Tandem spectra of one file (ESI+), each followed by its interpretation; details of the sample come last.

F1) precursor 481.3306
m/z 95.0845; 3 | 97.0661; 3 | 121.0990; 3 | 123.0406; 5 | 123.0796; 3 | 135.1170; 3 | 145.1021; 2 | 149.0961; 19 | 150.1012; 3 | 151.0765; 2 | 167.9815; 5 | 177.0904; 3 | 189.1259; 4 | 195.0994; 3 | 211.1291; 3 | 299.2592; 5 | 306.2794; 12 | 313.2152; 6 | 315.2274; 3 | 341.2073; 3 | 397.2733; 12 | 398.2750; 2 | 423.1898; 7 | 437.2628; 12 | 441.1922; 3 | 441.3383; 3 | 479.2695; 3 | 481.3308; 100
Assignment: Low-mass fragments fit 135.1170 C10H15+, 97.0661 C6H9O+. Formula candidates: C26H45N2O6+ 0.13. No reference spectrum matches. RT 368 s.

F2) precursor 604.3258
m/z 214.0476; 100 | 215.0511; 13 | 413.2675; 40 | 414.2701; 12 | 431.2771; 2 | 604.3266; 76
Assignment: Tentative composition C34H47NNaO7+. Confidence 0.64. RT 370 s.
Structure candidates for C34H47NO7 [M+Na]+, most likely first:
- CC(CCC(=O)O)C1CCC2C3C(O)CC4CC(OC(=O)CC5C(=O)Nc6ccccc65)CCC4(C)C3CC(O)C12C (in silico) 23%
- something else 77%

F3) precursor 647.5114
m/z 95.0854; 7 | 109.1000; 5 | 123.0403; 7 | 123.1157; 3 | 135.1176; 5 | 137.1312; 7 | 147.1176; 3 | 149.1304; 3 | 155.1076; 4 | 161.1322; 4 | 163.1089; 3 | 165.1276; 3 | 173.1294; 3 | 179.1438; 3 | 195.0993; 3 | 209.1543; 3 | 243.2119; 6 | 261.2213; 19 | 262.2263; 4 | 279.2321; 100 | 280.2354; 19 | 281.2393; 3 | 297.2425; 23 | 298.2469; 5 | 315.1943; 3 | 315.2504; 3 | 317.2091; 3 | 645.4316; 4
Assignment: Tentative composition C36H71O9+. Confidence 0.57. RT 373 s.

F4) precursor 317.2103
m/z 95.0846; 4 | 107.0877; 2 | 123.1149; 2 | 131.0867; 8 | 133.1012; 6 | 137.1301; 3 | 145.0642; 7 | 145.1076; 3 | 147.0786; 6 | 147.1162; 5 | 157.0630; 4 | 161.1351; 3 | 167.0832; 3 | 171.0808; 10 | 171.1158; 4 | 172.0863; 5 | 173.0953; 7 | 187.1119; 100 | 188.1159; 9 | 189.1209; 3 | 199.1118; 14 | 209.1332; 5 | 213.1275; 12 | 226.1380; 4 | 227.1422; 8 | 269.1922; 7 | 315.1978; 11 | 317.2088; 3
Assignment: C20H29O3+; most likely C20H28O3 as [M+H]+. No structure assigned. This scan alone may not settle the call. Confidence 0.74. RT 377 s.
Structure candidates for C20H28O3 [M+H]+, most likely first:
- CC(C)c1ccc2c(c1)C(O)CC1C(C)(C(=O)O)CCCC21C 12%
- CC(C)c1ccc2c(c1)C(=O)CC1C2(C)CCC(O)C1(C)CO 9%
- 12-Hydroxydehydroabietic Acid, CC(C)c1cc2c(cc1O)C1(C)CCCC(C)(C(=O)O)C1CC2 5%
- 4beta-Carboxy-19-nortotarol, CC(C)c1c(O)ccc2c1CCC1C(C)(C(=O)O)CCCC21C 4%
- Majusanic acid E, CC(CO)c1ccc2c(c1)CCC1C(C)(C(=O)O)CCCC21C 3%
- something else 67%

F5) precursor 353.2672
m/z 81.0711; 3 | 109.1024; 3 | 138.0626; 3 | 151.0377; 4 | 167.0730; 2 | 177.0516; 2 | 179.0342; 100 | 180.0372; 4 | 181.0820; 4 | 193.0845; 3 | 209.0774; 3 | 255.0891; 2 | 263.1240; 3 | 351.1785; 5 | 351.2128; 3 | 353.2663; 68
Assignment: Tentative composition C21H37O4+. This scan alone may not settle the call. RT 379 s.

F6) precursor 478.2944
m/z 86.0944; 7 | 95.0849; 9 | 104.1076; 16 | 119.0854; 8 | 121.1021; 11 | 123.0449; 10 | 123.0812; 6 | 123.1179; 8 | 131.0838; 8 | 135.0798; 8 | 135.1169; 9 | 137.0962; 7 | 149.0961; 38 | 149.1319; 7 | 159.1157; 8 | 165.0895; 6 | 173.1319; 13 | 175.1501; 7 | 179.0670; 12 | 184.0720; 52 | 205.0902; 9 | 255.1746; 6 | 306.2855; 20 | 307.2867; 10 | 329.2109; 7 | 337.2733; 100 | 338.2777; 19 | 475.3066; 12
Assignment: Mass differences fit C2H8NO4P to 337.2733. Tentative composition C23H45NO7P+. Confidence 0.56. RT 380 s.

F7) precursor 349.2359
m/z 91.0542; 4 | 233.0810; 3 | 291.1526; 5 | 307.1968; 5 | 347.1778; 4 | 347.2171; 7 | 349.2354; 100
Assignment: Tentative composition C21H33O4+. This scan alone may not settle the call. RT 387 s.

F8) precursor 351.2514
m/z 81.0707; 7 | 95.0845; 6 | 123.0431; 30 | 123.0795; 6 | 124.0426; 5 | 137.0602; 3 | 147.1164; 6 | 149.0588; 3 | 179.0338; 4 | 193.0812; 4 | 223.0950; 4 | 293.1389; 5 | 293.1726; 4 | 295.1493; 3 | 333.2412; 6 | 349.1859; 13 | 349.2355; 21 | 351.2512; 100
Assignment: Mass differences fit H2O to 333.2412. C21H35O4+; most likely C21H34O4 as [M+H]+. No structure assigned. This scan alone may not settle the call. Confidence 0.70. RT 391 s.

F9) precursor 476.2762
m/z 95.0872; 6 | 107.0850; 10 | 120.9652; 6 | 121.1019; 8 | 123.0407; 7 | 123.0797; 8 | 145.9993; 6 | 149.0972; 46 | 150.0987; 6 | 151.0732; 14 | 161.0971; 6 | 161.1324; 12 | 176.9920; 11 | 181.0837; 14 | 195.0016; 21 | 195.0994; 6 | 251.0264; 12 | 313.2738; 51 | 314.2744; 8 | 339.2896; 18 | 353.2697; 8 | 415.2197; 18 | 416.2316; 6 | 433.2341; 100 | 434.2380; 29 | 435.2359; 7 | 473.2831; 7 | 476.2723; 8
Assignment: Probably LPE 16:0, C21H44NO7P, as [M+Na]+. Confidence 0.84. RT 391 s.

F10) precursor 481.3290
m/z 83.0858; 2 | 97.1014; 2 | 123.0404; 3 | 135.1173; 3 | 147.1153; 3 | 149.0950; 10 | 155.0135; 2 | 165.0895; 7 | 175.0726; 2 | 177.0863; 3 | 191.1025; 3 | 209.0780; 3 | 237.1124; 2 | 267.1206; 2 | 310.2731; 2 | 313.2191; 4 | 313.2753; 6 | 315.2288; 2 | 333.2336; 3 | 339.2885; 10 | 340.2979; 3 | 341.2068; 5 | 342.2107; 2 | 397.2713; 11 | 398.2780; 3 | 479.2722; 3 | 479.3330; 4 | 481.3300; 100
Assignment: Low-mass fragments fit 135.1173 C10H15+, 97.1014 C7H13+, 83.0858 C6H11+. Formula candidates: C26H45N2O6+ 0.32. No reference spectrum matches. RT 394 s.

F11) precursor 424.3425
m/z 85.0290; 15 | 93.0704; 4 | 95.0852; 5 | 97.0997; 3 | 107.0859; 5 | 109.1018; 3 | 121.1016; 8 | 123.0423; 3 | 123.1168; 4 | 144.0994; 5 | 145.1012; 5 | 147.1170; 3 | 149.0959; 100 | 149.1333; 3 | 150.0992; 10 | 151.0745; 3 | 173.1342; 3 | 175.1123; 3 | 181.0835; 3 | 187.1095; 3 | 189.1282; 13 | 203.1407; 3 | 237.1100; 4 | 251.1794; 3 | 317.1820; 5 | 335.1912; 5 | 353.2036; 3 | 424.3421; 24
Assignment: Probably CAR 18:2, C25H46NO4, as [M]+. This scan alone may not settle the call. Confidence 0.83. RT 396 s.

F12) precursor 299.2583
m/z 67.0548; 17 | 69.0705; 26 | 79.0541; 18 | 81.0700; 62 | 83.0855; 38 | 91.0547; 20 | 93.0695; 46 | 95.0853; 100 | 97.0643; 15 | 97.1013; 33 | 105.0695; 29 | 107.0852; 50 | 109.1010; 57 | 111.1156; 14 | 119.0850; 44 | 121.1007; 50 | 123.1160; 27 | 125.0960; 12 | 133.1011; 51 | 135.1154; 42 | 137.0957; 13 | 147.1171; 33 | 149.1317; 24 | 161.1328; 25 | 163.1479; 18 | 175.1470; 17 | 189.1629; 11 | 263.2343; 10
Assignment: Tentatively the lipid FA 16:1;O ethyl ester (C18H34O3, [M+H]+). Confidence 0.56. RT 402 s.

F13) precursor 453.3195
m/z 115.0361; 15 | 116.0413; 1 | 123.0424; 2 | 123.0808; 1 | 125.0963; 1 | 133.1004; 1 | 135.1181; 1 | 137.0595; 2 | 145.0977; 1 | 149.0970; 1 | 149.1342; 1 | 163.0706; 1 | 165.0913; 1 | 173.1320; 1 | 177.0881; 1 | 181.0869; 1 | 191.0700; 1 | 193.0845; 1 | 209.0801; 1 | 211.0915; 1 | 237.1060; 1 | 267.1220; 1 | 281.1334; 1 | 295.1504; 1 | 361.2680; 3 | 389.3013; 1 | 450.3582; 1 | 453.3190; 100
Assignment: Tentative composition C24H46NaO6+. This scan alone may not settle the call. Confidence 0.75. RT 409 s.
Structure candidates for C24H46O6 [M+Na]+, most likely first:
- Sorbitan stearate, CCCCCCCCCCCCCCCCCC(=O)OCC(O)C1OCC(O)C1O 18%
- something else 82%

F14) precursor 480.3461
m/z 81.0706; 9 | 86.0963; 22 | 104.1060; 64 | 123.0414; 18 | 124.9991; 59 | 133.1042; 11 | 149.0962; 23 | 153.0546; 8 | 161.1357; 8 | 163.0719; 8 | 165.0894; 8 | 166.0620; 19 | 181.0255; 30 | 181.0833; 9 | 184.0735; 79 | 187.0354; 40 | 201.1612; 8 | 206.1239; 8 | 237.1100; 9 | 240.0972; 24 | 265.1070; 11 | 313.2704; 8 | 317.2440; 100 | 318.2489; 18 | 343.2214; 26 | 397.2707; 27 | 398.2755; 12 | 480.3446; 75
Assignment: C24H51NO6P+; most likely C24H50NO6P as [M+H]+. No structure assigned. Confidence 0.92. RT 411 s.

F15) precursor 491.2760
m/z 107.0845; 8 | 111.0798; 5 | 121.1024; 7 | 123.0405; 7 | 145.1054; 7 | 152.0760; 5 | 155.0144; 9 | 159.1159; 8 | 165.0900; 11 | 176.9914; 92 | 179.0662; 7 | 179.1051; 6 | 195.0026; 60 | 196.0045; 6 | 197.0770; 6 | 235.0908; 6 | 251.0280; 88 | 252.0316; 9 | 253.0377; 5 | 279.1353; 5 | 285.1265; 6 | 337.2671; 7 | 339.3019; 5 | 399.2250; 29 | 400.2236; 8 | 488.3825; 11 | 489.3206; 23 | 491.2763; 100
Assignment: Tentatively the lipid LPG O-16:1 (C22H45O8P, [M+Na]+). Confidence 0.66. RT 413 s.

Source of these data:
Sample origin: Mus musculus
MS platform: maXis
Preparation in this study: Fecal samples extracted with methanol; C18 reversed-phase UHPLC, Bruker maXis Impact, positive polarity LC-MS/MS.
Material: feces
Method: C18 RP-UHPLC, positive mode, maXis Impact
Extract: methanol
Data set: SEED Mouse Fecal
Repository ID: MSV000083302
